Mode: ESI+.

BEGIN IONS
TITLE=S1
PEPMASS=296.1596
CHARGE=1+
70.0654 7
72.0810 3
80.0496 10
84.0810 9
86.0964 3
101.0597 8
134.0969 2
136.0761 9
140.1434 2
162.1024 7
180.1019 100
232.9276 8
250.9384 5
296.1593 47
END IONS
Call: Reads as inorganic or metal-containing ion. This scan alone may not settle the call. Estimated probability 0.77. RT 2.3 min.

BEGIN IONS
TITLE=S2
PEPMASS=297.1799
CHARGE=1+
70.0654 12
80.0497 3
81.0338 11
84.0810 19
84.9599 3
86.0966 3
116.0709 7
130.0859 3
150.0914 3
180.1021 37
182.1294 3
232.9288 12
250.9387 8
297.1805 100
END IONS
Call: Small ions: 116.0709 C5H10NO2+, 86.0966 C5H12N+, 84.0810 C5H10N+, 81.0338 C5H5O+, 80.0497 C5H6N+, 70.0654 C4H8N+. Possible markers: 84.0810 (lysine or pipecolate immonium), 70.0654 (proline immonium). RT 2.4 min.

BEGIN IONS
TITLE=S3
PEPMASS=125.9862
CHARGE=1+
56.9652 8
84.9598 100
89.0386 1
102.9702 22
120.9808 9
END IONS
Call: Likely calcium adduct ion: CaC3H4NO2+. Estimated probability 0.65. RT 2.5 min.

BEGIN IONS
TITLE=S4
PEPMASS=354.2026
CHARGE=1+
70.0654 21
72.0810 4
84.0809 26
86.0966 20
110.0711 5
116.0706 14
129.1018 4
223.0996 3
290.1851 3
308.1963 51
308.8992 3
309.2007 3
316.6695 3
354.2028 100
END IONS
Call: Mass differences fit CH2O2 to 308.1963. Tentative formulas, best first: C17H28N3O5+ 0.88. Top candidate: [M+H]+ of C17H27N3O5. Under C17H28N3O5+: fragment formulas: 308.1963 C16H26N3O3+, 290.1851 C16H24N3O2+, 129.1018 C6H13N2O+, 116.0706 C5H10NO2+, 110.0711 C5H8N3+, 86.0966 C5H12N+, 84.0809 C5H10N+, 72.0810 C4H10N+, 70.0654 C4H8N+. RT 2.3 min.

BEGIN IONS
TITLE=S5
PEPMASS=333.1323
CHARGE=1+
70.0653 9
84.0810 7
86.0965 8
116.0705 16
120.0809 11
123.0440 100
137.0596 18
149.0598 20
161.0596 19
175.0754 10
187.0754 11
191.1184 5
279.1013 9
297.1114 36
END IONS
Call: Mass differences fit 2 H2O to 297.1114, C6H10O4 to 187.0754. Small ions: 120.0809 C8H10N+, 116.0705 C5H10NO2+, 86.0965 C5H12N+, 84.0810 C5H10N+, 70.0653 C4H8N+. RT 2.4 min.

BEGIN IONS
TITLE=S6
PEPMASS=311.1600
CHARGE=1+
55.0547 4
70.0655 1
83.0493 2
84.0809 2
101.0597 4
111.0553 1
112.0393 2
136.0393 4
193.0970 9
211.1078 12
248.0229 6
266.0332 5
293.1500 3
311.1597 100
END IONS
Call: Best ion formula, uncertain: C15H23N2O5+. Estimated probability 0.68. RT 2.3 min.
Ranked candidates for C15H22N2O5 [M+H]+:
  5-[[3-(4-carboxybutoxy)-2-pyridinyl]amino]pentanoic acid, O=C(O)CCCCNc1ncccc1OCCCCC(=O)O, p=31%
  O=C(O)CCCCN(CCCCC(=O)O)c1ncccc1O (in silico), p=3%
  other, p=66%
Annotated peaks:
  311.1597 C15H23N2O5+ precursor
  293.1500 C15H21N2O4+ loss of H2O
  211.1078 C10H15N2O3+ loss of C5H8O2
  193.0970 C10H13N2O2+ loss of C5H10O3
  136.0393 C7H6NO2+ loss of C8H17NO3
  112.0393 C5H6NO2+ loss of C10H17NO3
  111.0553 C5H7N2O+
  101.0597 C5H9O2+
  84.0809 C5H10N+
  83.0493 C5H7O+
  70.0655 C4H8N+
  55.0547 C4H7+

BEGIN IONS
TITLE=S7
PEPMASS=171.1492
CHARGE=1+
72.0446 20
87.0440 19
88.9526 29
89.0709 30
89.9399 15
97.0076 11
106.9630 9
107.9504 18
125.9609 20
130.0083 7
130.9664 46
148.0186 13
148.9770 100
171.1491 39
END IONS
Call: Best ion formula, uncertain: C9H19N2O+. Much of the strong signal is not assigned to this ion. RT 2.4 min.

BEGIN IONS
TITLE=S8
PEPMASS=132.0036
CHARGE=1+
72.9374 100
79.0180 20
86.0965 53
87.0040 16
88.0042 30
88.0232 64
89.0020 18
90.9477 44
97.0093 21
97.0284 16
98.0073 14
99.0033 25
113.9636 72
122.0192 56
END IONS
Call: Not annotated. RT 2.4 min.

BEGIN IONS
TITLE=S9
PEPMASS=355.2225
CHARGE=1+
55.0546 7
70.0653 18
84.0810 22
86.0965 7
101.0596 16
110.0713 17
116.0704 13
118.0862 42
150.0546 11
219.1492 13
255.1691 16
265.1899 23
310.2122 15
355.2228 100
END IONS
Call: Small ions: 118.0862 C5H12NO2+, 116.0704 C5H10NO2+, 86.0965 C5H12N+, 84.0810 C5H10N+, 70.0653 C4H8N+, 55.0546 C4H7+. Possible markers: 86.0965 (leucine or isoleucine immonium), 84.0810 (lysine or pipecolate immonium), 70.0653 (proline immonium). Tentative formulas, best first: C18H31N2O5+ 0.37. RT 2.5 min.

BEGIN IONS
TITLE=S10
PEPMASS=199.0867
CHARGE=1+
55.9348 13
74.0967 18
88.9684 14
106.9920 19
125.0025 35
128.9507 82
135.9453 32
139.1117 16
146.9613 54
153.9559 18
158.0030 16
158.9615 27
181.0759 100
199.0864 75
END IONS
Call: C12H11N2O+; most likely C12H10N2O as [M+H]+. No structure assigned. Much of the strong signal is not assigned to this ion. RT 2.4 min.

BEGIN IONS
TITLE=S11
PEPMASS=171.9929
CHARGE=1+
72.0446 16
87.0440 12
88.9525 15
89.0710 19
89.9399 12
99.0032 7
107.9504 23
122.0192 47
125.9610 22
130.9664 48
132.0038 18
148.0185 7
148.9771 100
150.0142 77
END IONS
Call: Reads as inorganic or metal-containing ion. Estimated probability 0.80. RT 2.3 min.

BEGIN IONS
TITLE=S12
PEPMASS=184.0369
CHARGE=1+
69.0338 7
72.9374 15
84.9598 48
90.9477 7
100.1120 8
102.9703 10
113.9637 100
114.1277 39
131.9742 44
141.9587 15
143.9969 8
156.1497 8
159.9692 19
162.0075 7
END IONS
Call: Small ions: 69.0338 C4H5O+. RT 2.4 min.

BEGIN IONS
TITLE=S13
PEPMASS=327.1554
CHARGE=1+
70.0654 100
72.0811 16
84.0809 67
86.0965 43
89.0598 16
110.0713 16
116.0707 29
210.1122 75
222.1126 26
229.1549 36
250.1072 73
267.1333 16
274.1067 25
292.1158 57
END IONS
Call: Best ion formula, uncertain: C15H23N2O6+. Estimated probability 0.70. RT 2.3 min.
Annotated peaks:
  274.1067 C15H16NO4+ loss of 2 H2O + NH3
  267.1333 C13H19N2O4+ loss of C2H4O2
  250.1072 C13H16NO4+ loss of C2H7NO2
  229.1549 C11H21N2O3+ loss of C4H2O3
  222.1126 C12H16NO3+ loss of C3H7NO3
  210.1122 C11H16NO3+ loss of C4H7NO3
  116.0707 C5H10NO2+
  89.0598 C4H9O2+
  86.0965 C5H12N+
  84.0809 C5H10N+
  72.0811 C4H10N+
  70.0654 C4H8N+

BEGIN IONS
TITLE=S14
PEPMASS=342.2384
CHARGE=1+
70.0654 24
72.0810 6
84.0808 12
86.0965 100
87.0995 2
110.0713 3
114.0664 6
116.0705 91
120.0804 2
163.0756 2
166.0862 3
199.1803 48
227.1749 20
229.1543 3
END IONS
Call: [M+H]+ of C17H31N3O4; a weak lead is Ile-Ile-Pro, CCC(C)C(N)C(=O)NC(C(=O)N1CCCC1C(=O)O)C(C)CC or something close to it. Likely class: Carboxylic acids and derivatives. Estimated probability 0.53. RT 2.5 min.
Ranked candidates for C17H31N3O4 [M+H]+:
  Ile-Ile-Pro, CCC(C)C(N)C(=O)NC(C(=O)N1CCCC1C(=O)O)C(C)CC, p=25%
  Ile-Leu-Pro, CCC(C)C(N)C(=O)NC(CC(C)C)C(=O)N1CCCC1C(=O)O, p=8%
  Leu-Ile-Pro, CCC(C)C(NC(=O)C(N)CC(C)C)C(=O)N1CCCC1C(=O)O, p=5%
  Leu-Leu-Pro, CC(C)CC(N)C(=O)NC(CC(C)C)C(=O)N1CCCC1C(=O)O, p=5%
  other, p=57%
Annotated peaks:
  227.1749 C12H23N2O2+ loss of C5H9NO2
  199.1803 C11H23N2O+ loss of C6H9NO3
  116.0705 C5H10NO2+
  114.0664 C4H8N3O+
  86.0965 C5H12N+
  84.0808 C5H10N+
  72.0810 C4H10N+
  70.0654 C4H8N+

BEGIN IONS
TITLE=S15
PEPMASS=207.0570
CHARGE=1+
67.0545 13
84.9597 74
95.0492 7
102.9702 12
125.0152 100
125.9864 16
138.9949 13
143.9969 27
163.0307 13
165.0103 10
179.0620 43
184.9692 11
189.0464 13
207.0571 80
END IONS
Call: Composition C12H12ClO+; not identified further. This scan alone may not settle the call. Estimated probability 0.97. RT 2.4 min.
Ranked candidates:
  2-(2-chlorophenyl)-2-hydroxycyclohexan-1-one, O=C1CCCCC1(O)c1ccccc1Cl as [M+H-H2O]+, p=20%
  2-(4-chlorophenyl)cyclohex-2-en-1-one, O=C1CCCC=C1c1ccc(Cl)cc1 as [M+H]+, p=4%
  2-[(2-chlorophenyl)methylidene]cyclopentan-1-one, O=C1CCCC1=Cc1ccccc1Cl as [M+H]+, p=3%
  other, p=73%
Annotated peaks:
  207.0571 C12H12ClO+ precursor
  189.0464 C12H10Cl+ loss of H2O
  179.0620 C11H12Cl+ loss of CO
  165.0103 C9H6ClO+ loss of C3H6
  163.0307 C10H8Cl+ loss of C2H4O
  138.9949 C7H4ClO+ loss of C5H8
  125.9864 C6H3ClO+•
  125.0152 C7H6Cl+ loss of C5H6O
  95.0492 C6H7O+ loss of C6H5Cl
  67.0545 C5H7+ loss of C7H5ClO

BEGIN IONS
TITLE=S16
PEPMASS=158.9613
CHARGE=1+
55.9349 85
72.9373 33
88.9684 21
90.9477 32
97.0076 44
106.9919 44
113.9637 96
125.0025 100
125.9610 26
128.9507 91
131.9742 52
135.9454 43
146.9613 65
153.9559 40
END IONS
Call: Reads as inorganic or metal-containing ion. Estimated probability 0.80. RT 2.3 min.

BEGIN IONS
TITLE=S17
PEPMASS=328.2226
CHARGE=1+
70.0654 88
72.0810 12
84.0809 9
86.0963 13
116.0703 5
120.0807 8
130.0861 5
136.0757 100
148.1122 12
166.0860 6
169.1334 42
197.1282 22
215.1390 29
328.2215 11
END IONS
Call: [M+H]+ of C16H29N3O4; a weak lead is Ile-Pro-Val, CCC(C)C(N)C(=O)N1CCCC1C(=O)NC(C(=O)O)C(C)C or something close to it. Estimated probability 0.52. RT 2.4 min.
Annotated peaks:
  328.2215 C16H30N3O4+ precursor
  215.1390 C10H19N2O3+ loss of C6H11NO
  197.1282 C10H17N2O2+ loss of C6H13NO2
  169.1334 C9H17N2O+ loss of C7H13NO3
  166.0860 C9H12NO2+ loss of C7H18N2O2
  148.1122 C10H14N+ loss of C6H16N2O4
  136.0757 C8H10NO+ loss of C8H20N2O3
  130.0861 C6H12NO2+ loss of C10H18N2O2
  120.0807 C8H10N+
  116.0703 C5H10NO2+
  86.0963 C5H12N+
  84.0809 C5H10N+
  72.0810 C4H10N+
  70.0654 C4H8N+

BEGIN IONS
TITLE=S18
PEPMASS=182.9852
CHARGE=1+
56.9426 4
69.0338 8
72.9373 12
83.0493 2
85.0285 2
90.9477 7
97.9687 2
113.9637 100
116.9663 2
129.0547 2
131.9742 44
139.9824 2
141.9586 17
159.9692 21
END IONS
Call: Reads as inorganic or metal-containing ion. Estimated probability 0.80. RT 2.3 min.

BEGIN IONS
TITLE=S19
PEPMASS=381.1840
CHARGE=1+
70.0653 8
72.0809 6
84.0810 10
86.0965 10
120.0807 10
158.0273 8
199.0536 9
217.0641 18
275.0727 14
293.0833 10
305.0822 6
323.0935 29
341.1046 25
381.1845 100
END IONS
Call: Small ions: 120.0807 C8H10N+, 86.0965 C5H12N+, 84.0810 C5H10N+, 72.0809 C4H10N+, 70.0653 C4H8N+. Possible markers: 120.0807 (phenylalanine immonium), 86.0965 (leucine or isoleucine immonium), 84.0810 (lysine or pipecolate immonium). RT 2.3 min.

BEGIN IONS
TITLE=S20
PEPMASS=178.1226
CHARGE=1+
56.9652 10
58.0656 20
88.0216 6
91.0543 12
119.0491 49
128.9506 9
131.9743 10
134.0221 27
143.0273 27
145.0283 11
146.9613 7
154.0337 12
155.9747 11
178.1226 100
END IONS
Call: C11H16NO+; most likely C11H15NO as [M+H]+. No structure assigned. RT 2.3 min.

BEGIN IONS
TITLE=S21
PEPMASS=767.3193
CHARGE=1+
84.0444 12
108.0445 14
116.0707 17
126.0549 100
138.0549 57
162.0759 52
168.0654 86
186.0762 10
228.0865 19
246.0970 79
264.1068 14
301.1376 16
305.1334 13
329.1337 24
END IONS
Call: Small ions: 116.0707 C5H10NO2+, 84.0444 C4H6NO+. RT 2.4 min.

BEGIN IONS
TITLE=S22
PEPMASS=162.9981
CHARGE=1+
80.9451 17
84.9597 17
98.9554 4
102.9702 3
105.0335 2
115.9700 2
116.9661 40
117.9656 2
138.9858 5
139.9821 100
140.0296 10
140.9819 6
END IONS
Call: Reads as inorganic or metal-containing ion. Estimated probability 0.80. RT 2.5 min.

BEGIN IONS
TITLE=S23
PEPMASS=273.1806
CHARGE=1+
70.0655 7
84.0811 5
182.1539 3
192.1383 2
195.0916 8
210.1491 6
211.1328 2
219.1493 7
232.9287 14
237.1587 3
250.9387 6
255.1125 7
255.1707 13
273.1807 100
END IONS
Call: Best ion formula, uncertain: C13H25N2O4+. This scan alone may not settle the call. Estimated probability 0.76. RT 2.4 min.
Annotated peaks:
  273.1807 C13H25N2O4+ precursor
  255.1707 C13H23N2O3+ loss of H2O
  237.1587 C13H21N2O2+ loss of 2 H2O
  219.1493 C13H19N2O+ loss of 3 H2O
  211.1328 C12H19O3+ loss of CH6N2O
  210.1491 C12H20NO2+ loss of CH5NO2
  192.1383 C12H18NO+ loss of CH7NO3
  182.1539 C11H20NO+ loss of C2H5NO3
  84.0811 C5H10N+ loss of C8H15NO4
  70.0655 C4H8N+

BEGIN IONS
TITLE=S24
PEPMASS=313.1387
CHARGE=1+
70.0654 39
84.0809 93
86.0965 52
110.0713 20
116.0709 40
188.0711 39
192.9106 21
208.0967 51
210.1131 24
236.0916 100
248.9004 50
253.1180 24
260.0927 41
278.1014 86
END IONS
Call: Best ion formula, uncertain: C14H21N2O6+. Estimated probability 0.76. RT 2.2 min.
Annotated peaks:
  278.1014 C14H16NO5+ loss of H2O + NH3
  260.0927 C14H14NO4+ loss of 2 H2O + NH3
  253.1180 C12H17N2O4+ loss of C2H4O2
  236.0916 C12H14NO4+ loss of C2H7NO2
  210.1131 C11H16NO3+ loss of C3H5NO3
  208.0967 C11H14NO3+ loss of C3H7NO3
  188.0711 C11H10NO2+ loss of C3H11NO4
  116.0709 C5H10NO2+ loss of C9H11NO4
  86.0965 C5H12N+
  84.0809 C5H10N+
  70.0654 C4H8N+

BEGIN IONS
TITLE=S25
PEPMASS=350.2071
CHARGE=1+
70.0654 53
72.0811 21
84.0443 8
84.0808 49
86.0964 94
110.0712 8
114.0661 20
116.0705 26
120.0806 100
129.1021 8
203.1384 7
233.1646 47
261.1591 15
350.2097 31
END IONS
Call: [M+H]+ of C18H27N3O4; a weak lead is Phe-Ile-Ala, CCC(C)C(NC(=O)C(N)Cc1ccccc1)C(=O)NC(C)C(=O)O or something close to it. Estimated probability 0.51. RT 2.5 min.
Ranked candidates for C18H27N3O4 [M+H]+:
  Phe-Ile-Ala, CCC(C)C(NC(=O)C(N)Cc1ccccc1)C(=O)NC(C)C(=O)O, p=6%
  Leu-Phe-Ala, CC(C)CC(N)C(=O)NC(Cc1ccccc1)C(=O)NC(C)C(=O)O, p=6%
  Ile-Phe-Ala, CCC(C)C(N)C(=O)NC(Cc1ccccc1)C(=O)NC(C)C(=O)O, p=4%
  Phe-Ala-Ile, CCC(C)C(NC(=O)C(C)NC(=O)C(N)Cc1ccccc1)C(=O)O, p=3%
  other, p=81%
Annotated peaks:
  350.2097 C18H28N3O4+ precursor
  261.1591 C15H21N2O2+ loss of C3H7NO2
  233.1646 C14H21N2O+ loss of C4H7NO3
  203.1384 C9H19N2O3+ loss of C9H9NO
  129.1021 C6H13N2O+
  120.0806 C8H10N+
  116.0705 C5H10NO2+
  114.0661 C4H8N3O+
  110.0712 C5H8N3+
  86.0964 C5H12N+
  84.0808 C5H10N+
  84.0443 C4H6NO+
  72.0811 C4H10N+
  70.0654 C4H8N+

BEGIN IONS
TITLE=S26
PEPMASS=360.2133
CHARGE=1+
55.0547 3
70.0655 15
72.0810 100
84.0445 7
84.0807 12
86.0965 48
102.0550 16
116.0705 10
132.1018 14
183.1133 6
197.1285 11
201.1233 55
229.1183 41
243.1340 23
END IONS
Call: C16H30N3O6+; most likely C16H29N3O6 as [M+H]+. No structure assigned. Estimated probability 0.98. RT 2.4 min.
Ranked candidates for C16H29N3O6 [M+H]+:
  Val-Glu-Ile, CCC(C)C(NC(=O)C(CCC(=O)O)NC(=O)C(N)C(C)C)C(=O)O, p=7%
  Glu-Val-Ile, CCC(C)C(NC(=O)C(NC(=O)C(N)CCC(=O)O)C(C)C)C(=O)O, p=3%
  other, p=90%
Annotated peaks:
  243.1340 C11H19N2O4+ loss of C5H11NO2
  229.1183 C10H17N2O4+ loss of C6H13NO2
  201.1233 C9H17N2O3+ loss of C7H13NO3
  197.1285 C10H17N2O2+ loss of C6H13NO4
  183.1133 C9H15N2O2+ loss of C7H15NO4
  132.1018 C6H14NO2+
  116.0705 C5H10NO2+
  102.0550 C4H8NO2+
  86.0965 C5H12N+
  84.0807 C5H10N+
  84.0445 C4H6NO+
  72.0810 C4H10N+
  70.0655 C4H8N+

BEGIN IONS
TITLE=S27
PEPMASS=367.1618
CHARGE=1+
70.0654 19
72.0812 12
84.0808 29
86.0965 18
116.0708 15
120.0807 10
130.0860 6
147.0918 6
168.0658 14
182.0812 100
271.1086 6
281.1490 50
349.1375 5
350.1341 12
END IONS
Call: Mass differences fit NH3 to 350.1341. Small ions: 168.0658 C8H10NO3+, 147.0918 C9H11N2+, 120.0807 C8H10N+, 116.0708 C5H10NO2+, 86.0965 C5H12N+, 84.0808 C5H10N+, 72.0812 C4H10N+, 70.0654 C4H8N+. Possible markers: 86.0965 (leucine or isoleucine immonium), 84.0808 (lysine or pipecolate immonium), 70.0654 (proline immonium). Tentative formulas, best first: C16H23N4O6+ 0.36; C19H24N2NaO4+ 0.09. RT 2.3 min.

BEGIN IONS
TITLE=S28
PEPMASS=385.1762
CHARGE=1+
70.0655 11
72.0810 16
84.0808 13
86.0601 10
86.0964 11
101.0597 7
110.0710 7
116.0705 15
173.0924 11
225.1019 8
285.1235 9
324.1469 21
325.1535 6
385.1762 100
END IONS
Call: Small ions: 116.0705 C5H10NO2+, 110.0710 C5H8N3+, 86.0964 C5H12N+, 86.0601 C4H8NO+, 84.0808 C5H10N+, 72.0810 C4H10N+, 70.0655 C4H8N+. Possible markers: 110.0710 (histidine immonium), 86.0964 (leucine or isoleucine immonium), 84.0808 (lysine or pipecolate immonium). Tentative formulas, best first: C21H25N2O5+ 0.25. RT 2.2 min.

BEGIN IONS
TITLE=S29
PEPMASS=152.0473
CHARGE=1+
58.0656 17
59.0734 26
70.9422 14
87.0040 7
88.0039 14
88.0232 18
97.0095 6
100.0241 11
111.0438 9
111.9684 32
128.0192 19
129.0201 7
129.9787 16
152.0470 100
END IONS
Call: Small ions: 58.0656 C3H8N+. RT 2.4 min.

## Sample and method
Sample origin: Mus musculus
MS platform: Q Exactive
Preparation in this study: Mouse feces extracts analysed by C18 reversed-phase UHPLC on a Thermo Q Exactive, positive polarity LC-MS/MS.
Sample metadata: material: feces; medium: normal chow diet; genotype: wild type
Project: SEED - Fpr1
